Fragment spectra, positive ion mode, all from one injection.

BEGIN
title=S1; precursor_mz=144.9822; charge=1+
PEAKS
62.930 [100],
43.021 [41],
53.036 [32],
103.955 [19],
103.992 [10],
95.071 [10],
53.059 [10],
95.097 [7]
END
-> Reads as inorganic or metal-containing ion. This scan alone may not settle the call. RT = 1.3 min

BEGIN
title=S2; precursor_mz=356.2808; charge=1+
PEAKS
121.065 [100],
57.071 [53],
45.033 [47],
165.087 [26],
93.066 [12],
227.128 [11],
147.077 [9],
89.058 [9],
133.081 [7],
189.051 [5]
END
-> Ion formula probably C20H38NO4+. This scan alone may not settle the call. RT = 1.4 min.
Peak formulas, by exact mass: m/z 45.033 C2H5O+; m/z 121.065 C8H9O+; m/z 227.128 C12H19O4+ loss of C8H19N

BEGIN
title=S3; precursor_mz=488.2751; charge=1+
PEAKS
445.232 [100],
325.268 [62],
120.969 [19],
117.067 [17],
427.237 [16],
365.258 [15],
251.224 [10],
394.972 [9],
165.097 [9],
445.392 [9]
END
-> Likely the lipid LPE 17:1 (C22H44NO7P, [M+Na]+). RT = 1.5 min.
Peak formulas, by exact mass: m/z 120.969 C2H2O4P+; m/z 445.232 C20H39NaO7P+ loss of C2H5N

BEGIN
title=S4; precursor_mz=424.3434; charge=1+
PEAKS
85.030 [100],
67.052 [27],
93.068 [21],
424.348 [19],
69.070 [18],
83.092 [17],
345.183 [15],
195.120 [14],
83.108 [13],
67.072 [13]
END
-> Composition C25H46NO4+; not identified further. Some main peaks are unassigned, so the spectrum may be mixed. RT = 1.5 min

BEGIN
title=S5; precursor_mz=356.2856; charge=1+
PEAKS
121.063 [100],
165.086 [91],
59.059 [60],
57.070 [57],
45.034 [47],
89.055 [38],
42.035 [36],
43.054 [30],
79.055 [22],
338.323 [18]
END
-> Low-mass fragments fit 59.059 C2H7N2+, 57.070 C4H9+, 45.034 C2H5O+, 43.054 C3H7+. Formula: undetermined. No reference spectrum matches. RT = 1.5 min

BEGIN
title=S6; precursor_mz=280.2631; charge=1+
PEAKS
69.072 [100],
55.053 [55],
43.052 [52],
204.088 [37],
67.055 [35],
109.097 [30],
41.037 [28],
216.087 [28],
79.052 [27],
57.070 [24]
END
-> Ion formula probably C18H34NO+. Some main peaks are unassigned, so the spectrum may be mixed. RT = 1.5 min

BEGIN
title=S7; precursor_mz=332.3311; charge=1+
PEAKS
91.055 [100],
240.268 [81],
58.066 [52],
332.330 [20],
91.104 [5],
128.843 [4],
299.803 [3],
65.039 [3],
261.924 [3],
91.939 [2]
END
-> [M]+ of C23H42N; a weak lead is Benzyl-dimethyl-tetradecylammonium, CCCCCCCCCCCCCC[N+](C)(C)Cc1ccccc1 or something close to it. Likely class: Benzene and substituted derivatives. This scan alone may not settle the call. RT = 1.6 min.
Peak formulas, by exact mass: m/z 91.055 C7H7+; m/z 240.268 C16H34N+ loss of C7H8; m/z 332.330 C23H42N+ precursor
Chance of each structure for C23H42N [M]+: Benzyl-dimethyl-tetradecylammonium, CCCCCCCCCCCCCC[N+](C)(C)Cc1ccccc1 (0.27); something else (0.73)

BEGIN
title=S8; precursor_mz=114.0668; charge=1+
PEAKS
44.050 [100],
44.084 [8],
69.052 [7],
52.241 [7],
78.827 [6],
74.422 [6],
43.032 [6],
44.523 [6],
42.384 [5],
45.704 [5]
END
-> Composition C4H8N3O+; not identified further. This scan alone may not settle the call. RT = 1.6 min

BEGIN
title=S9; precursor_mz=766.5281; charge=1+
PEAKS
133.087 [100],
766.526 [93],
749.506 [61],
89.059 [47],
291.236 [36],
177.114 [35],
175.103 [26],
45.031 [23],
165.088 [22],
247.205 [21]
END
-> Ion formula probably C39H76NO13+. RT = 1.7 min

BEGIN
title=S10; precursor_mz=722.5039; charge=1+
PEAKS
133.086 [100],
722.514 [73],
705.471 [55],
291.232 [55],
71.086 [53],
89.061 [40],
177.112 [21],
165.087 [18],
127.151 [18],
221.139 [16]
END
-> [M+NH4]+ of C37H68O12, probably CCCCCCCCCc1ccc(OCCOCCOCCOCCOCCOCCOCCOCCOCCOCCOCCO)cc1. Likely class: Phenol ethers. RT = 1.7 min.
Peak formulas, by exact mass: m/z 71.086 C5H11+; m/z 133.086 C6H13O3+; m/z 177.112 C8H17O4+; m/z 221.139 C13H19NO2+•; m/z 291.232 C19H31O2+
Chance of each structure for C37H68O12 [M+NH4]+: CCCCCCCCCc1ccc(OCCOCCOCCOCCOCCOCCOCCOCCOCCOCCOCCO)cc1 (0.71); CCCCCCC(C)(C)c1ccc(OCCOCCOCCOCCOCCOCCOCCOCCOCCOCCOCCO)cc1 (0.04); something else (0.25)

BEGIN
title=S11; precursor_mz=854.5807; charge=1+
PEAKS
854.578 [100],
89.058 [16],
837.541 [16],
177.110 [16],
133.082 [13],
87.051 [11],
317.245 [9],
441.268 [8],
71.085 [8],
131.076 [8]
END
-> Ion formula probably C43H84NO15+. The call may need more than this one scan. RT = 1.7 min

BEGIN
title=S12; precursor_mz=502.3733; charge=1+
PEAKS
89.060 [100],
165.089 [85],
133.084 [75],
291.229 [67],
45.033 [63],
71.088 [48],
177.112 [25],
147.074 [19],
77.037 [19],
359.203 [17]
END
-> Ion formula probably C27H52NO7+. This scan alone may not settle the call. Some main peaks are unassigned, so the spectrum may be mixed. RT = 1.7 min

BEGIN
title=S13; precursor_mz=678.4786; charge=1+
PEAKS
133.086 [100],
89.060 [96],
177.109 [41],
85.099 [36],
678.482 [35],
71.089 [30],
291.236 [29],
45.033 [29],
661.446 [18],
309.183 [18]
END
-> C35H68NO11+; most likely C35H64O11 as [M+NH4]+. No structure assigned. Likely class: Phenol ethers. RT = 1.8 min.
Peak formulas, by exact mass: m/z 45.033 C2H5O+; m/z 89.060 C4H9O2+; m/z 133.086 C6H13O3+; m/z 309.183 C21H25O2+; m/z 661.446 C35H65O11+ loss of NH3; m/z 678.482 C35H68NO11+ precursor
Chance of each structure for C35H64O11 [M+NH4]+: CCCCCCCCCc1ccc(OCCOCCOCCOCCOCCOCCOCCOCCOCCOCCO)cc1 (0.38); CCCCCCCCCc1ccccc1OCCOCCOCCOCCOCCOCCOCCOCCOCCOCCO (0.07); CC(C)CCCCCCc1ccc(OCCOCCOCCOCCOCCOCCOCCOCCOCCOCCO)cc1 (0.03); something else (0.52)

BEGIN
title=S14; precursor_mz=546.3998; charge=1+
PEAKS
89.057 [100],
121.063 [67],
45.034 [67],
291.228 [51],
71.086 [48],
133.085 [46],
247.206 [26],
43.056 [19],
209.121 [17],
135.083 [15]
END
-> C29H56NO8+; most likely C29H52O8 as [M+NH4]+. No structure assigned. RT = 1.8 min

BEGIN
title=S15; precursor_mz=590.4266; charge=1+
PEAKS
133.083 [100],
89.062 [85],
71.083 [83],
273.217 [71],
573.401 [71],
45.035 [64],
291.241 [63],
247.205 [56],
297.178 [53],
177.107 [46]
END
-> Ion formula probably C31H60NO9+. Some main peaks are unassigned, so the spectrum may be mixed. RT = 1.8 min

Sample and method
Preparation in this study: Urine frozen at -80 C; analysed by Q-TOF LC-MS/MS in positive mode; pooled group samples injected at two volumes.
Method: Q-TOF LC-MS/MS positive mode
Run type: pooled QC
Study: Metabolomics Workbench ST000329 - GNPS - Minimal change disease and focal segmental sclerosis in urine
Repository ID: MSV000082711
